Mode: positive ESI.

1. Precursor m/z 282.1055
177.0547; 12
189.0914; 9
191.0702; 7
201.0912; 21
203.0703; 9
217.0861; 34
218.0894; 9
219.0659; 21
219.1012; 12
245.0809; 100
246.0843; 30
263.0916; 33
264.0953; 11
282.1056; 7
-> Best ion formula, uncertain: C14H17O6+. The selected precursor is its M+1 isotope peak. Confidence 0.88. RT 3.6 min.

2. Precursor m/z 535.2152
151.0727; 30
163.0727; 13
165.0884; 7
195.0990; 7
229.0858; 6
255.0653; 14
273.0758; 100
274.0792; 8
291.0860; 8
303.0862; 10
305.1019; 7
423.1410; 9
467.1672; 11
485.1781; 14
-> Tentative formulas, best first: C25H36NaO11+ 0.36. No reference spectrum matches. RT 3.6 min.

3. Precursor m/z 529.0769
191.0703; 6
207.0652; 8
219.0652; 10
255.0288; 15
295.0237; 58
296.0271; 6
311.0186; 63
312.0221; 6
323.0184; 100
324.0249; 31
341.0290; 16 <C17H9O8+>
470.0624; 5
511.0627; 5
529.0759; 21 <C28H17O11+ (precursor)>
-> Best ion formula, uncertain: C28H17O11+. Another ion of the same compound would help confirm this. Confidence 0.57. RT 3.6 min.

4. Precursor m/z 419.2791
81.0699; 41 <C6H9+>
93.0699; 36 <C7H9+>
95.0855; 44 <C7H11+>
300.0325; 83
344.0221; 86
355.0380; 33
362.0330; 100
362.1028; 32
373.0488; 33
378.0506; 46
383.2581; 80 <C25H35O3+>
401.0435; 97
401.2686; 85 <C25H37O4+>
419.2791; 59 <C25H39O5+ (precursor)>
-> Ion formula C25H39O5+; adduct and structure open. Confidence 0.92. RT 3.6 min.
Candidates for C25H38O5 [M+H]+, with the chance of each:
8% CC1(C)CCCC2(C)C1CCC1(C)C3CC(C4=CC(=O)OC4O)OCC3(O)CCC21
6% CC1(C)CCCC2(C)C1CCC1(C)C3CC(C4=CC(=O)OC4O)OC3(CO)CCC21
3% CC(=CCC1OC(=O)C=C1C)CCC1C(C)(O)CC2OC(O)C3(C)CCCC1(C)C23
83% not listed

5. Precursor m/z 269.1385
113.0597; 18 <C6H9O2+>
141.0547; 13 <C7H9O3+>
147.0804; 13 <C10H11O+>
165.0910; 14 <C10H13O2+>
181.0859; 17 <C10H13O3+>
192.0782; 13 <C11H12O3+•>
207.1016; 26 <C12H15O3+>
209.1172; 42 <C12H17O3+>
213.0547; 81
224.1043; 20 <C12H16O4+•>
225.1121; 45 <C12H17O4+>
241.0857; 13
251.1278; 27 <C14H19O4+>
269.1383; 100 <C14H21O5+ (precursor)>
-> Likely formula C14H20O5 ([M+H]+, ion C14H21O5+). Confidence 0.97. RT 3.6 min.
Candidates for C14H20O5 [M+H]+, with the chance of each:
19% COc1cc(C(C)=CC(C)(O)C(C)O)oc(=O)c1C
81% not listed

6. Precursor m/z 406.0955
78.0373; 4 <C2H8NS+>
86.0601; 14 <C4H8NO+>
103.0213; 7 <C4H7OS+>
118.0322; 100 <C4H8NOS+>
120.0478; 22 <C4H10NOS+>
247.1670; 6
387.2142; 19
388.2178; 6
-> Best ion formula, uncertain: C19H20NO7S+. Confidence 0.68. RT 3.6 min.

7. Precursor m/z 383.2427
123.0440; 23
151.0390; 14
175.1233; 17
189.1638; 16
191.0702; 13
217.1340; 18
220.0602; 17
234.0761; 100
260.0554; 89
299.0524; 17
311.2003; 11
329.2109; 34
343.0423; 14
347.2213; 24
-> Likely formula C21H34O6 ([M+H]+, ion C21H35O6+). Much of the strong signal is not assigned to this ion. RT 3.6 min.

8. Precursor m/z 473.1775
116.1070; 22
139.0727; 100 <C6H12NaO2+>
151.0728; 74 <C7H12NaO2+>
159.0653; 7 <C7H11O4+>
216.1232; 8
255.0650; 8 <C15H11O4+>
257.0809; 28 <C15H13O4+>
273.0405; 9
273.0758; 33 <C15H13O5+>
285.0757; 88 <C16H13O5+>
286.0791; 10
423.1420; 10
441.1517; 21 <C22H26NaO8+>
456.1616; 9
-> Likely formula C23H30O9 ([M+Na]+, ion C23H30NaO9+). This scan alone may not settle the call. Confidence 0.79. RT 3.6 min.

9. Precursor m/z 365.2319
99.0805; 26 <C6H11O+>
109.1012; 43 <C8H13+>
213.1273; 27
219.0652; 24
220.0686; 47
221.1169; 23 <C13H17O3+>
231.1380; 54 <C15H19O2+>
249.1485; 82 <C15H21O3+>
261.0757; 28
262.0792; 100
264.0584; 30
306.0690; 50
329.2109; 26 <C21H29O3+>
347.2213; 25 <C21H31O4+>
-> Ion formula C21H33O5+; adduct and structure open. Confidence 0.96. RT 3.6 min.

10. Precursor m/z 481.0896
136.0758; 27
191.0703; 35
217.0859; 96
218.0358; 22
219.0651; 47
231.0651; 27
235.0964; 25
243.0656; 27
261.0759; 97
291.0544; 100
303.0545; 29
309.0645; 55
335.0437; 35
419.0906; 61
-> Small ions: 136.0758 C8H10NO+. Possible markers: 136.0758 (tyrosine immonium). No confident formula. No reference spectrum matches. RT 3.6 min.

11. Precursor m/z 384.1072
150.0550; 8 <C8H8NO2+>
151.0390; 13 <C8H7O3+>
175.1231; 5
217.1335; 4
220.0604; 17 <C11H10NO4+>
234.0761; 99 <C12H12NO4+>
235.0796; 7
260.0554; 87 <C13H10NO5+>
261.0576; 7
299.0523; 8
329.2107; 5
343.0422; 6
347.2216; 4
384.1081; 100 <C20H18NO7+ (precursor)>
-> Likely formula C20H17NO7 ([M+H]+, ion C20H18NO7+). Confidence 0.76. RT 3.6 min.

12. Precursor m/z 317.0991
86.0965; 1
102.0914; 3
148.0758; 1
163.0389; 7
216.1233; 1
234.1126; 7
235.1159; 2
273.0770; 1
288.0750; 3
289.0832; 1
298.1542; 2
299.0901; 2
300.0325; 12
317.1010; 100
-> Best ion formula, uncertain: C15H18NaO6+. Another ion of the same compound would help confirm this. RT 3.6 min.

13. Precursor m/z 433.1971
58.0654; 14 <C3H8N+>
81.0699; 4 <C6H9+>
111.0553; 28 <C5H7N2O+>
132.0808; 5 <C9H10N+>
167.0339; 16 <C8H7O4+>
195.0288; 23 <C9H7O5+>
235.1078; 8 <C12H15N2O3+>
401.1704; 100 <C21H25N2O6+>
402.1735; 15
-> Likely formula C22H28N2O7 ([M+H]+, ion C22H29N2O7+). Confidence 0.85. RT 3.6 min.

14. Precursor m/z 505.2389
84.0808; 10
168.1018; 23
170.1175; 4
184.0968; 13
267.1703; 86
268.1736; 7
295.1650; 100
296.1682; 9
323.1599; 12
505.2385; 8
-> Small ions: 84.0808 C5H10N+. No confident formula. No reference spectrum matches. RT 3.6 min.

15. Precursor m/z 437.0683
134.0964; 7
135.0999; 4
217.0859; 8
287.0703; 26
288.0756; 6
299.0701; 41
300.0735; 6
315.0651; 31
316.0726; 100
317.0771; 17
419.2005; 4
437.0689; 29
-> Small ions: 134.0964 C9H12N+. Tentative formulas, best first: C18H18ClN4O5S+ 0.13. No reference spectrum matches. RT 3.7 min.

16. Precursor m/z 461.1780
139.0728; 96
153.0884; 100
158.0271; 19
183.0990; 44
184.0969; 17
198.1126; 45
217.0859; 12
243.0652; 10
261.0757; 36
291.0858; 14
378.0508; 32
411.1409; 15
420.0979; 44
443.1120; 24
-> No confident formula. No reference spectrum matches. RT 3.7 min.

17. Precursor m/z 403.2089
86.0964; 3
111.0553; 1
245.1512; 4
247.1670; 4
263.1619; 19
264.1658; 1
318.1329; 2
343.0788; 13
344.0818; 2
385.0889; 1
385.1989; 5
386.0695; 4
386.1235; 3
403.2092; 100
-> Mass differences fit H2O to 385.1989. Small ions: 111.0553 C5H7N2O+, 86.0964 C5H12N+. Possible markers: 86.0964 (leucine or isoleucine immonium). No confident formula. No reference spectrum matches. RT 3.7 min.

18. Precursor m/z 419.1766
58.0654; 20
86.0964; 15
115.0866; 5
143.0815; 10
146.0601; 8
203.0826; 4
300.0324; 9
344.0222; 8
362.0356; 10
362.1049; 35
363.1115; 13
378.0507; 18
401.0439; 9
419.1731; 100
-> Small ions: 143.0815 C6H11N2O2+, 115.0866 C5H11N2O+, 86.0964 C5H12N+, 58.0654 C3H8N+. Possible markers: 86.0964 (leucine or isoleucine immonium). No confident formula. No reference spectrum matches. RT 3.7 min.

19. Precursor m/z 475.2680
116.1070; 23
123.1168; 12 <C9H15+>
128.0707; 10
198.1126; 22
260.1494; 18
325.1800; 16 <C21H25O3+>
343.1902; 14 <C21H27O4+>
403.2263; 12 <C27H31O3+>
421.2372; 35 <C27H33O4+>
434.1134; 10
439.2477; 100 <C27H35O5+>
440.2514; 20
457.2582; 35 <C27H37O6+>
475.2704; 51 <C27H39O7+ (precursor)>
-> Best ion formula, uncertain: C27H39O7+. Confidence 0.89. RT 3.7 min.

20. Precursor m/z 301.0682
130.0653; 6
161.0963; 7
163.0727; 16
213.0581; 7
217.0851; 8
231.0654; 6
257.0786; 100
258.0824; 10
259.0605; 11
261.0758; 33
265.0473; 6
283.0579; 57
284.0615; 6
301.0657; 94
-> Mass differences fit H2O to 283.0579, CO2 to 257.0786. Tentative formulas, best first: C14H14NaO6+ 0.56. Top candidate: [M+Na]+ of C14H14O6. If C14H14NaO6+: fragment formulas: 283.0579 C14H12NaO5+, 261.0758 C14H13O5+, 259.0605 C14H11O5+, 257.0786 C13H14NaO4+, 231.0654 C13H11O4+, 217.0851 C13H13O3+, 161.0963 C11H13O+. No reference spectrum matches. RT 3.7 min.

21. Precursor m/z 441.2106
139.0727; 2 <C6H12NaO2+>
151.0727; 6 <C7H12NaO2+>
250.1526; 2 <C11H21N3NaO2+>
272.0680; 9 <C15H12O5+•>
273.0749; 5
299.1477; 4 <C14H20N4NaO2+>
307.1741; 3 <C13H24N4NaO3+>
317.1584; 5 <C14H22N4NaO3+>
335.1689; 10 <C14H24N4NaO4+>
384.1530; 2 <C18H23N3NaO5+>
396.0710; 1
413.2158; 1 <C20H30N4NaO4+>
423.2007; 1 <C21H28N4NaO4+>
441.2101; 100 <C21H30N4NaO5+ (precursor)>
-> Likely formula C21H30N4O5 ([M+Na]+, ion C21H30N4NaO5+). Confidence 0.77. RT 3.7 min.

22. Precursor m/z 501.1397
151.0727; 10
175.0390; 11 <C10H7O3+>
193.0497; 12 <C10H9O4+>
205.0496; 16 <C11H9O4+>
308.0673; 6
323.0914; 11 <C19H15O5+>
325.1070; 20 <C19H17O5+>
326.0783; 47 <C18H14O6+•>
327.0817; 5
351.0862; 100 <C20H15O6+>
352.0894; 12
369.0967; 10 <C20H17O7+>
438.1492; 5
451.1363; 6
-> Likely formula C25H24O11 ([M+H]+, ion C25H25O11+). Confidence 0.75. RT 3.7 min.

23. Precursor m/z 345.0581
141.0184; 6 <C6H5O4+>
145.1013; 8 <C11H13+>
187.1483; 9
191.0702; 7 <C11H11O3+>
205.0861; 29 <C12H13O3+>
217.0857; 10 <C13H13O3+>
219.0654; 11 <C12H11O4+>
261.0760; 21 <C14H13O5+>
309.0750; 5
313.0707; 8
327.0478; 19 <C15H12NaO7+>
327.0877; 8
327.1953; 10
345.0582; 100 <C15H14NaO8+ (precursor)>
-> Likely formula C15H14O8 ([M+Na]+, ion C15H14NaO8+). Confidence 0.76. RT 3.7 min.

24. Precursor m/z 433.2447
58.0654; 12 <C3H8N+>
132.0809; 11 <C9H10N+>
134.0965; 9 <C9H12N+>
143.0816; 10 <C6H11N2O2+>
144.0656; 9 <C6H10NO3+>
150.0914; 13 <C9H12NO+>
160.0757; 100 <C10H10NO+>
161.0793; 6
169.0608; 4 <C7H9N2O3+>
217.0973; 32 <C12H13N2O2+>
302.1501; 4 <C16H20N3O3+>
401.1706; 13
-> Best ion formula, uncertain: C22H33N4O5+. Confidence 0.67. RT 3.7 min.
Candidates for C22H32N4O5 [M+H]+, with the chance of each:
22% CC(C)CC1NC(=O)C(C)N(C)C(=O)CNC(=O)C(C(O)c2ccccc2)N(C)C1=O
78% not listed

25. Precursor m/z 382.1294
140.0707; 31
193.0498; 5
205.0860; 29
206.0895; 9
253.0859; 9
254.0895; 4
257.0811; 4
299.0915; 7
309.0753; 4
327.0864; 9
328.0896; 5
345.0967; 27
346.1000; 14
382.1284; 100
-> Mass differences fit C5H7NO3 to 253.0859. Small ions: 140.0707 C7H10NO2+. No confident formula. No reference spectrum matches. RT 3.7 min.

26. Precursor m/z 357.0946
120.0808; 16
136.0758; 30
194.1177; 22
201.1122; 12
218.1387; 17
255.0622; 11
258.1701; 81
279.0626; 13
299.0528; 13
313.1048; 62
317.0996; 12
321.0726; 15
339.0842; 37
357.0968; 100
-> Mass differences fit H2O to 339.0842, 2 H2O to 321.0726, CO2 to 313.1048. Small ions: 136.0758 C8H10NO+, 120.0808 C8H10N+. Possible markers: 136.0758 (tyrosine immonium), 120.0808 (phenylalanine immonium). No confident formula. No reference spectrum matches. RT 3.7 min.

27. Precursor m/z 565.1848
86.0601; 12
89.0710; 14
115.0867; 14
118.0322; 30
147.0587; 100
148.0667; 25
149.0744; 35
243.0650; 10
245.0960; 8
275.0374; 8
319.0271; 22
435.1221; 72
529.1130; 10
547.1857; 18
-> Small ions: 115.0867 C5H11N2O+, 89.0710 C3H9N2O+, 86.0601 C4H8NO+. Tentative formulas, best first: C26H33N2O10S+ 0.22. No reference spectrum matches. RT 3.7 min.

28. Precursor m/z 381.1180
140.0704; 16
151.0729; 21
154.0500; 39
205.0861; 86 <C12H13O3+>
210.1127; 40
231.0654; 17 <C13H11O4+>
253.0860; 30 <C16H13O3+>
257.0809; 18 <C15H13O4+>
281.0811; 18 <C17H13O4+>
299.0916; 33 <C17H15O5+>
309.0759; 13 <C18H13O5+>
327.0862; 38 <C18H15O6+>
345.0968; 100 <C18H17O7+>
363.0500; 16
-> Best ion formula, uncertain: C18H21O9+. Confidence 0.87. RT 3.7 min.
Candidates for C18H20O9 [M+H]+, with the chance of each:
38% Alternatain D, COc1cc(O)c2c(c1)C1=CC(O)(CC(O)C(=O)O)C(O)CC1(C)OC2=O
62% not listed

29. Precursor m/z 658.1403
136.0618; 19
231.0651; 24 <C13H11O4+>
277.0706; 26 <C14H13O6+>
303.0499; 15 <C15H11O7+>
321.0602; 100 <C15H13O8+>
322.0637; 8
-> Best ion formula, uncertain: C30H28NO16+. Another ion of the same compound would help confirm this. Confidence 0.75. RT 3.7 min.

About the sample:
Organism: Alternaria
Acquired on: Q Exactive
Preparation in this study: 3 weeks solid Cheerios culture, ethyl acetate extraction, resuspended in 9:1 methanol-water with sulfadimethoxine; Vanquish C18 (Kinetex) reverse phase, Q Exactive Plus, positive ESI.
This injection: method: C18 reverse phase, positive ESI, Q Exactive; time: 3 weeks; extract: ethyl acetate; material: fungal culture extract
Title: Chemical and Genetic Fungal Diversity
Keywords: LCMS, ALTERNARIA
